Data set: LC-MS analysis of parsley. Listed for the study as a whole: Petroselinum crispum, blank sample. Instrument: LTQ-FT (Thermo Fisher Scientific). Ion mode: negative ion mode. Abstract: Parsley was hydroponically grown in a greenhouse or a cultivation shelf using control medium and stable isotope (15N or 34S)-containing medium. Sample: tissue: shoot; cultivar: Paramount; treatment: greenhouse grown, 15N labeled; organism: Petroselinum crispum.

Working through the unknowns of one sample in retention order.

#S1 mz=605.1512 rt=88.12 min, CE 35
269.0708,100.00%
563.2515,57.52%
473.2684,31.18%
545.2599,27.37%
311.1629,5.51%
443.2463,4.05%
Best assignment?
Ion formula C28H29O15-; adduct and structure open. A better scan would help confirm this. Some main peaks are unassigned, so the spectrum may be mixed.

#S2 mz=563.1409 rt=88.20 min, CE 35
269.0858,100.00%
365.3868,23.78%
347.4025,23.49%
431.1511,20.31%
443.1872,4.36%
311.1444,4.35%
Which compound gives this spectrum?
Tentative composition C26H27O14-. A better scan would help confirm this.

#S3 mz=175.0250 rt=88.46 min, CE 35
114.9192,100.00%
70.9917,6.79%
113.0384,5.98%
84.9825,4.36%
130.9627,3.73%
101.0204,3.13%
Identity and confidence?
Likely inorganic or metal-containing ion. A better scan would help confirm this. (p = 0.78)

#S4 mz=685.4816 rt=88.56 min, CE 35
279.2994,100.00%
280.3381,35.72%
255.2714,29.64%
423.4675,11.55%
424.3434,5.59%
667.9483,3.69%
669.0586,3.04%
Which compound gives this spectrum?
Tentative composition C38H70O8P-. A better scan would help confirm this. Some main peaks are unassigned, so the spectrum may be mixed.

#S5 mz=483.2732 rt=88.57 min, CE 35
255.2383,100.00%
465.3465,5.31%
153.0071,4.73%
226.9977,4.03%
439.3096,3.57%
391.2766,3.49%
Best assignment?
Tentative composition C22H44O9P-. A better scan would help confirm this. Some main peaks are unassigned, so the spectrum may be mixed.

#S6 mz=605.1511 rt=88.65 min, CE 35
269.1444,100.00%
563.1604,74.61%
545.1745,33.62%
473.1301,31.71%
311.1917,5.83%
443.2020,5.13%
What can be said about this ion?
Ion formula C28H29O15-; adduct and structure open. A better scan would help confirm this. Some main peaks are unassigned, so the spectrum may be mixed.

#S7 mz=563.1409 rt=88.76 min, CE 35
269.1034,100.00% C13H17O6-
431.1628,24.13%
443.2222,6.34%
311.0190,5.29%
545.6672,3.79%
Annotation?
Tentative composition C26H27O14-. A better scan would help confirm this. (p = 0.90).
Chance of each structure for C26H28O14 [M-H]-: Schaftoside, O=c1cc(-c2ccc(O)cc2)oc2c(C3OCC(O)C(O)C3O)c(O)c(C3OC(CO)C(O)C(O)C3O)c(O)c12 (0.16) | Isoschaftoside, O=c1cc(-c2ccc(O)cc2)oc2c(C3OC(CO)C(O)C(O)C3O)c(O)c(C3OCC(O)C(O)C3O)c(O)c12 (0.05) | Apiin, O=c1cc(-c2ccc(O)cc2)oc2cc(OC3OC(CO)C(O)C(O)C3OC3OCC(O)(CO)C3O)cc(O)c12 (0.04) | none of these (0.75)

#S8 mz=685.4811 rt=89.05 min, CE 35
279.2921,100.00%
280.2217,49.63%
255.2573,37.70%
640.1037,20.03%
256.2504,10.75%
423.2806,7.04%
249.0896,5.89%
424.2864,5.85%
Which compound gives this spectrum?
Tentative composition C38H70O8P-. Another ion of the same compound would help confirm this. Some main peaks are unassigned, so the spectrum may be mixed.
